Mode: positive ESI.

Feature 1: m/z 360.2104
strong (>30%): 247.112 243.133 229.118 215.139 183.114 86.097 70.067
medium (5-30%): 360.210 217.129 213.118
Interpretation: Fragments with one fitting formula: 86.097 C5H12N+. No confident formula. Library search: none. Observed at 399 s.

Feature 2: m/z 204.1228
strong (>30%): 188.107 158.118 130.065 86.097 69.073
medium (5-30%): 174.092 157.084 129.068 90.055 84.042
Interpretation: Mass differences fit CH2O2 to 158.118. Ion formula C9H18NO4+; adduct and structure open. Observed at 400 s.

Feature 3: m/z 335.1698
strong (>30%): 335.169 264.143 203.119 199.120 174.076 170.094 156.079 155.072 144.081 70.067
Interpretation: Fragments with one fitting formula: 144.081 C10H10N+. No confident formula. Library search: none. Observed at 400 s.

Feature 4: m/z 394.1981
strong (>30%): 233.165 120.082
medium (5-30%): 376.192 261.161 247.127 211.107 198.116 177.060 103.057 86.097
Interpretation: Fragments with one fitting formula: 120.082 C8H10N+, 86.097 C5H12N+. No confident formula. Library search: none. Observed at 400 s.

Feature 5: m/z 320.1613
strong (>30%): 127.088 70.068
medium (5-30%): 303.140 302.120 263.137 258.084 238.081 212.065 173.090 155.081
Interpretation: Ion formula C16H22N3O4+; adduct and structure open. This scan alone may not settle the call. Some main peaks are unassigned, so the spectrum may be mixed. Observed at 401 s.

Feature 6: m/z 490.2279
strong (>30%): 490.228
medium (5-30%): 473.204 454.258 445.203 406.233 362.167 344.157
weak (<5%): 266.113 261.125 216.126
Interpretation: Mass differences fit NH3 to 473.204. Ion C21H33N5NaO7+, likely [M+Na]+ of C21H33N5O7; structure open. Class: Polypeptides. This ion alone may not settle the call. Observed at 401 s.

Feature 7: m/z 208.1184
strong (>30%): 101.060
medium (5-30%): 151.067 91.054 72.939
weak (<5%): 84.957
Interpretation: Ranked ion formulas (unconfirmed): C8H18NO5+ (score 0.45, explains 61%). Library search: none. Observed at 402 s.

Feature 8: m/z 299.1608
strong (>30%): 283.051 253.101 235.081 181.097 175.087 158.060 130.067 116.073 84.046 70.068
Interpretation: Fragments with one fitting formula: 130.067 C9H8N+. No confident formula. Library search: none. Observed at 402 s.

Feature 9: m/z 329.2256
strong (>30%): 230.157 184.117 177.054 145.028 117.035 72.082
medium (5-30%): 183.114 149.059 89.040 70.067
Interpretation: Fragments with one fitting formula: 89.040 C7H5+. No confident formula. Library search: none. Observed at 402 s.

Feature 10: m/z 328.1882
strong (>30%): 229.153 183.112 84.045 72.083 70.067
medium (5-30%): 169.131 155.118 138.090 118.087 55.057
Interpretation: Ion formula C15H26N3O5+; adduct and structure open. This scan alone may not settle the call. Observed at 403 s.

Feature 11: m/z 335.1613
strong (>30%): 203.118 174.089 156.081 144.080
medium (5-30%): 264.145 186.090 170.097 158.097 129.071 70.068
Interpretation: Mass differences fit C5H8O4 to 203.118. Fragments with one fitting formula: 170.097 C12H12N+, 156.081 C11H10N+, 129.071 C10H9+. No confident formula. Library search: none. Observed at 403 s.

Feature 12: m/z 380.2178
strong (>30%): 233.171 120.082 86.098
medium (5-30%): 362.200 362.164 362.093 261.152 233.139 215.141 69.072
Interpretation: Fragments: 233.139 C11H21O5+, 215.141 C10H19N2O3+, 120.082 C8H10N+. Ion formula probably C19H30N3O5+. Observed at 404 s.

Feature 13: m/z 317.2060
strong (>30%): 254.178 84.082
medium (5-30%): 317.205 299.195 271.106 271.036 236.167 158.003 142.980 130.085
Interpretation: Fragments with one fitting formula: 84.082 C5H10N+. No confident formula. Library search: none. Observed at 405 s.

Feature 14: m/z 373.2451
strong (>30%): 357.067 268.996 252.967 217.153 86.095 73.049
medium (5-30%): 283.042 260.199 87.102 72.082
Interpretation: Fragments with one fitting formula: 72.082 C4H10N+. No confident formula. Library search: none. Observed at 405 s.

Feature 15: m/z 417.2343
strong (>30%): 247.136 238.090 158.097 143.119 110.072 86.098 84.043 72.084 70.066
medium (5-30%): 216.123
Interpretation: Fragments with one fitting formula: 158.097 C11H12N+, 143.119 C7H15N2O+, 70.066 C4H8N+. No confident formula. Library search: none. Observed at 405 s.

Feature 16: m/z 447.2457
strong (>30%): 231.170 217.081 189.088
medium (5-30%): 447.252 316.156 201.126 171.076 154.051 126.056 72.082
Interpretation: Ion formula probably C19H35N4O8+. This spectrum alone may not be enough to confirm it. Observed at 405 s.

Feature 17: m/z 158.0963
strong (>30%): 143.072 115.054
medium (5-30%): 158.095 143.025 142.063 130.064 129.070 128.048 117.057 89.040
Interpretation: Mass differences fit C2H4 to 130.064. Ion formula probably C11H12N+. May be an in-source fragment. Observed at 406 s.

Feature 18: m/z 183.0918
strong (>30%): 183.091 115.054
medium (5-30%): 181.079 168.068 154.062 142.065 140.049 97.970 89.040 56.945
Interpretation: Tentatively Harman, Cc1nccc2c1[nH]c1ccccc12 (C12H10N2, [M+H]+). Observed at 406 s.
Ranked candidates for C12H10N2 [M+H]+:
Harman, Cc1nccc2c1[nH]c1ccccc12, p=0.56
Marinoquinoline A, Cc1nc2ccccc2c2cc[nH]c12, p=0.08
Cc1[nH]ccc2c3ccccc3nc1-2 (in silico), p=0.04
something else, p=0.32

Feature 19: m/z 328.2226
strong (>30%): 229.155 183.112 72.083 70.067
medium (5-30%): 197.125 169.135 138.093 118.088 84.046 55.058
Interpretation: Ion formula C16H30N3O4+; adduct and structure open. This scan alone may not settle the call. Observed at 406 s.

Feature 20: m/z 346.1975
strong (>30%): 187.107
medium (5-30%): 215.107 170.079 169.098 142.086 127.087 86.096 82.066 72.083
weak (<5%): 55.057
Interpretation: Main product ions: 187.107 C8H15N2O3+, 142.086 C7H12NO2+, 127.087 C6H11N2O+. [M+H]+ of C15H27N3O6; a weak lead is Asp-Val-Leu, CC(C)CC(NC(=O)C(NC(=O)C(N)CC(=O)O)C(C)C)C(=O)O or something close to it. Class: Polypeptides. Observed at 406 s.
Ranked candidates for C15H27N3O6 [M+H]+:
Asp-Val-Leu, CC(C)CC(NC(=O)C(NC(=O)C(N)CC(=O)O)C(C)C)C(=O)O, p=0.09
Asp-Val-Ile, CCC(C)C(NC(=O)C(NC(=O)C(N)CC(=O)O)C(C)C)C(=O)O, p=0.08
something else, p=0.83

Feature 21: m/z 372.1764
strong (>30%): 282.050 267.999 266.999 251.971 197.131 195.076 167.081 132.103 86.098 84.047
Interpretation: Fragments with one fitting formula: 132.103 C6H14NO2+. No confident formula. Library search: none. Observed at 406 s.

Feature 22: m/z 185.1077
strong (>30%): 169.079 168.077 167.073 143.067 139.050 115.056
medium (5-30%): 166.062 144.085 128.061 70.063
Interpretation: Ion formula probably C12H13N2+. This ion alone may not settle the call. Some main peaks are unassigned, so the spectrum may be mixed. Observed at 407 s.

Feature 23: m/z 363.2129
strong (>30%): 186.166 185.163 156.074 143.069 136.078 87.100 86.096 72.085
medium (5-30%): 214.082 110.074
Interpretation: Fragments with one fitting formula: 86.096 C5H12N+. No confident formula. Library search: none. Observed at 407 s.

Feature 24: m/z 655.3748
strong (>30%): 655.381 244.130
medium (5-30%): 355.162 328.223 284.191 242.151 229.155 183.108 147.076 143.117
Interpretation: Ion C29H51N8O9+, likely [M+H]+ of C29H50N8O9; structure open. Class: Polypeptides. This scan alone may not settle the call. Observed at 407 s.

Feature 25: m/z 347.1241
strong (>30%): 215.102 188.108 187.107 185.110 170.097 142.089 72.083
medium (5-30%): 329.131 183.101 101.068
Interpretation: Fragments with one fitting formula: 170.097 C12H12N+. No confident formula. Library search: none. Observed at 408 s.

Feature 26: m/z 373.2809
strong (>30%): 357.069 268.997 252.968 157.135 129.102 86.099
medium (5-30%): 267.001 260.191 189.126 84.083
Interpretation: Ion formula probably C18H37N4O4+. This spectrum alone may not be enough to confirm it. Some main peaks are unassigned, so the spectrum may be mixed. Observed at 408 s.

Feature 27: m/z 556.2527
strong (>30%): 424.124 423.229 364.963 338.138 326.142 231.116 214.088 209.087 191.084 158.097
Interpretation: Fragments with one fitting formula: 158.097 C11H12N+. No confident formula. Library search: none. Observed at 408 s.

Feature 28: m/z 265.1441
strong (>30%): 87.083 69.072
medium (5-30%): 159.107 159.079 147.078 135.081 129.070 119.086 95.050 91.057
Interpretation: Mass differences fit C6H10O4 to 119.086. Ion formula probably C15H21O4+. Some main peaks are unassigned, so the spectrum may be mixed. Observed at 409 s.

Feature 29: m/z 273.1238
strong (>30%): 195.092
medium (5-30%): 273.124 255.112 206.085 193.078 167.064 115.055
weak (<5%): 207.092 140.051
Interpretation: [M+H]+ of C15H16N2O3; a weak lead is 4-(9H-Pyrido[3,4-b]indol-1-yl)-1,2,4-butanetriol, OCC(O)CC(O)c1nccc2c1[nH]c1ccccc12 or something close to it. Class: Harmala alkaloids. Observed at 409 s.
Ranked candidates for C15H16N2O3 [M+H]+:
4-(9H-Pyrido[3,4-b]indol-1-yl)-1,2,4-butanetriol, OCC(O)CC(O)c1nccc2c1[nH]c1ccccc12, p=0.25
OCC(O)C(O)Cc1nccc2c1[nH]c1ccccc12 (in silico), p=0.04
something else, p=0.71

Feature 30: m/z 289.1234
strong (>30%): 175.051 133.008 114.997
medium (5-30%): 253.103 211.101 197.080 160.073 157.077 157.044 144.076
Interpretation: Mass differences fit 2 H2O to 253.103. Fragments with one fitting formula: 144.076 C5H10N3O2+. Ranked ion formulas (unconfirmed): C12H21N2O4S+ (score 0.33, explains 86%). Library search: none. Observed at 409 s.

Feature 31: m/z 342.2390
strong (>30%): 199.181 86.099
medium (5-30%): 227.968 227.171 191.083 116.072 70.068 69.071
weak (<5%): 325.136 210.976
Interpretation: Ion formula C17H32N3O4+; adduct and structure open. This scan alone may not settle the call. Some main peaks are unassigned, so the spectrum may be mixed. Observed at 409 s.

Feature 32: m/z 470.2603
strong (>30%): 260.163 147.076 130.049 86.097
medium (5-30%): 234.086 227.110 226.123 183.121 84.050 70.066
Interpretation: Fragment formulas: 226.123 C15H16NO+, 86.097 C5H12N+, 70.066 C4H8N+. Ion C21H36N5O7+, likely [M+H]+ of C21H35N5O7; structure open. Class: Polypeptides. Observed at 411 s.

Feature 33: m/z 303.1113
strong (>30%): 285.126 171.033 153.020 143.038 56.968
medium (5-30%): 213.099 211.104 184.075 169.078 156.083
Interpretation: No confident formula. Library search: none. Observed at 411 s.

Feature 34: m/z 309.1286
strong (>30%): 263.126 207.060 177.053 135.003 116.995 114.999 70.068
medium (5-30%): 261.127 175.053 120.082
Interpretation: Mass differences fit CH4S to 261.127. Fragments with one fitting formula: 120.082 C8H10N+. No confident formula. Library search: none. Observed at 411 s.

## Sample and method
Source given for the study: vinegar
Acquired on: Agilent 5977B,  TripleTOF5600
Material: commercial vinegar
Project: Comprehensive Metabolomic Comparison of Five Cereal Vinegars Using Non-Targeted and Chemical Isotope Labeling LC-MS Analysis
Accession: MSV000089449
